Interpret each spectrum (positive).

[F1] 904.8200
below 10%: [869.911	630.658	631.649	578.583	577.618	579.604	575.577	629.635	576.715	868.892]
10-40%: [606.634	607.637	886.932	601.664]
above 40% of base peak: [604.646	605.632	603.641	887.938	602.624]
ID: Tentative composition C57H108NO6+. What was isolated is the M+2 isotope of that ion. Elutes at 28.4 min.

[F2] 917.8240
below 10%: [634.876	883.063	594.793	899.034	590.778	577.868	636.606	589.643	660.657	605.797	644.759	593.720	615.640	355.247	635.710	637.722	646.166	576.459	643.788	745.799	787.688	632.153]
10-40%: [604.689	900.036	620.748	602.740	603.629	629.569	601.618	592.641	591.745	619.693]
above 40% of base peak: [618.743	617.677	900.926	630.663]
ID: Tentative composition C57H109N2O6+. This ion alone may not settle the call. Elutes at 28.4 min.

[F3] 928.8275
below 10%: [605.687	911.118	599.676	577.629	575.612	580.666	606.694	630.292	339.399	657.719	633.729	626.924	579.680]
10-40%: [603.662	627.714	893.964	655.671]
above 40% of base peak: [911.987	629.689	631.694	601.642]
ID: Tentative composition C59H110NO6+. This scan alone may not settle the call. Elutes at 28.3 min.

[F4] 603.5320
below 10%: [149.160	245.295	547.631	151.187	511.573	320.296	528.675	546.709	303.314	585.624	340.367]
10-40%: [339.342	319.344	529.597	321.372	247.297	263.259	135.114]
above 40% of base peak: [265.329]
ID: Tentative composition C39H71O4+. Elutes at 28.3 min.

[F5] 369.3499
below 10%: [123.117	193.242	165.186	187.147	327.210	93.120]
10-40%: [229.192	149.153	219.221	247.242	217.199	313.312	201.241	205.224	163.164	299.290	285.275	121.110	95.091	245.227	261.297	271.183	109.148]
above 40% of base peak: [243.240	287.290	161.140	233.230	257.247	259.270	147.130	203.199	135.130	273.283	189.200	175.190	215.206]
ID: Tentative composition C27H45+. This scan alone may not settle the call. Some main peaks are unassigned, so the spectrum may be mixed. Elutes at 28.4 min.

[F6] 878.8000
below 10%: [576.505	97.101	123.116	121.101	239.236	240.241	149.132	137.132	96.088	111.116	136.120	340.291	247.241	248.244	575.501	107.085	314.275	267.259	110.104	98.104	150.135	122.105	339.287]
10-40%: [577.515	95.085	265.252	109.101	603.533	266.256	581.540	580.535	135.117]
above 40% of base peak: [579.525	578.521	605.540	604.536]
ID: Tentative composition C55H106NO6+. What was isolated is the M+2 isotope of that ion. Elutes at 28.3 min.

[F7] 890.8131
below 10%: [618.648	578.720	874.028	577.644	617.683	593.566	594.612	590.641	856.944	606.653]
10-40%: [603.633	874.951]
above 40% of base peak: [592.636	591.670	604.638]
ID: Tentative composition C56H108NO6+. Estimated probability 0.82. Elutes at 28.4 min.
Peaks:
- 604.638: C41H82NO+
- 592.636: C40H82NO+

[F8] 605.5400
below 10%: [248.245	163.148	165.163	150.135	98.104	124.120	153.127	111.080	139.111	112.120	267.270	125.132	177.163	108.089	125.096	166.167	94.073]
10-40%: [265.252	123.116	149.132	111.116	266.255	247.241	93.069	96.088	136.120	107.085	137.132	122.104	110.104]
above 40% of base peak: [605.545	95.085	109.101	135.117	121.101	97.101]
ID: Tentative composition C39H71O4+. Elutes at 28.3 min.

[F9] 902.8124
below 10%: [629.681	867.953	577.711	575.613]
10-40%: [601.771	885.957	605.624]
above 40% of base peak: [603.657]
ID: Tentative composition C57H108NO6+. This scan alone may not settle the call. Elutes at 28.3 min.

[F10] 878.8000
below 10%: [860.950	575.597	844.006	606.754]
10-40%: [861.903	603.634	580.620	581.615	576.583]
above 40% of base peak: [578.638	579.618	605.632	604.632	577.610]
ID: Tentative composition C55H106NO6+. What was isolated is the M+2 isotope of that ion. Elutes at 28.3 min.

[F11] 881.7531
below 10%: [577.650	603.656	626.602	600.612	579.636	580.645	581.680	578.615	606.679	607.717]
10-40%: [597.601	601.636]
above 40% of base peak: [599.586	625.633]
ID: Ion formula C55H102NaO6+; adduct and structure open. This scan alone may not settle the call. Elutes at 28.4 min.

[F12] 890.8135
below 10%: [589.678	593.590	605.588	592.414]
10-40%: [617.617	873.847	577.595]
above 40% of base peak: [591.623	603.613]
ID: Ion formula C56H108NO6+; adduct and structure open. This scan alone may not settle the call. Elutes at 28.4 min.

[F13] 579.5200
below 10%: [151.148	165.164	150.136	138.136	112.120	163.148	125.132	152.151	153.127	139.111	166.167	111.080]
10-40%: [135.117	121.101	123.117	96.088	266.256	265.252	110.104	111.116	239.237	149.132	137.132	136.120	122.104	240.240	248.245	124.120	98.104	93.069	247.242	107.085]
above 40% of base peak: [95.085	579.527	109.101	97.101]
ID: Fragments with one fitting formula: 165.164 C12H21+, 163.148 C12H19+, 151.148 C11H19+, 149.132 C11H17+, 137.132 C10H17+, 135.117 C10H15+, 125.132 C9H17+, 123.117 C9H15+, 121.101 C9H13+, 111.116 C8H15+, 109.101 C8H13+, 107.085 C8H11+, 97.101 C7H13+, 95.085 C7H11+, 93.069 C7H9+. Ranked ion formulas (unconfirmed): C39H67N2O+ 0.11. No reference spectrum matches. Elutes at 28.3 min.

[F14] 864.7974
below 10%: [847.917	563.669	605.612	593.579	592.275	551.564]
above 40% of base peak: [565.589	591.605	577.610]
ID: Tentative composition C54H106NO6+. Elutes at 28.4 min.
Peaks:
- 591.605: C40H79O2+
- 565.589: C38H77O2+

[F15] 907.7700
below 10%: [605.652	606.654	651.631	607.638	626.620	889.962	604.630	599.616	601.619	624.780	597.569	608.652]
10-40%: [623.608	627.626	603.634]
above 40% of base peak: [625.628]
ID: C57H104NaO6+; most likely C57H104O6 as [M+Na]+. No structure assigned. Likely class: Glycerolipids. This scan alone may not settle the call. Estimated probability 0.91. Elutes at 28.3 min.
Peaks:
- 627.626: C40H83O4+
- 625.628: C44H81O+
- 607.638: C41H83O2+

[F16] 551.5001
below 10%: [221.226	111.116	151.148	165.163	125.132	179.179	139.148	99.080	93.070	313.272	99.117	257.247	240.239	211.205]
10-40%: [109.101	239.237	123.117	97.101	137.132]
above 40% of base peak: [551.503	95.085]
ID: Ion formula C35H67O4+; adduct and structure open. Likely class: Glycerolipids. Estimated probability 1.00. Elutes at 28.2 min.
Peaks:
- 551.503: precursor
- 239.237: C16H31O+
- 221.226: C16H29+
- 165.163: C12H21+
- 151.148: C11H19+
- 137.132: C10H17+
- 125.132: C9H17+
- 123.117: C9H15+
- 111.116: C8H15+
- 109.101: C8H13+
- 97.101: C7H13+
- 95.085: C7H11+

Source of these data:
Instrument: LTQ Velos ETD
Preparation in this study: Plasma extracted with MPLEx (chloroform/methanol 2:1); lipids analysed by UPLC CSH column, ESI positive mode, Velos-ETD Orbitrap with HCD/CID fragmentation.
Method: LC-MS/MS lipidomics, positive mode
Run type: pooled QC
Dataset: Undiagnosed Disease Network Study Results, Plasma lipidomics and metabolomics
